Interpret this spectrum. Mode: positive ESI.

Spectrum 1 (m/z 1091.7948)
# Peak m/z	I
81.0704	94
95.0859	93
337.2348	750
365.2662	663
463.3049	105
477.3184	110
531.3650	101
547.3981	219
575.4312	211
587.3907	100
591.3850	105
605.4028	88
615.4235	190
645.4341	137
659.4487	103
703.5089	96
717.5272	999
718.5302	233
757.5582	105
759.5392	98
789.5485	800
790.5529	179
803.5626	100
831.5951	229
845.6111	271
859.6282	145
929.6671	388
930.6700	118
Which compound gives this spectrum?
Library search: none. No formula scored well. Small ions: 95.0859 C7H11+, 81.0704 C6H9+. Retention 496 s.

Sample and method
Species: Euphorbiaceae
Instrument: Q-Exactive Plus
Preparation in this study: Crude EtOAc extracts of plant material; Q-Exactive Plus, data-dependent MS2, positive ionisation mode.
Method: Q-Exactive Plus, ddMS2, positive mode
Extract: ethyl acetate
Material: plant crude extract
Setting: New Caledonia
Project: New Caledonian Euphorbiaceae part1
Tags: euphorbiaceae, new-caledonia
Accession: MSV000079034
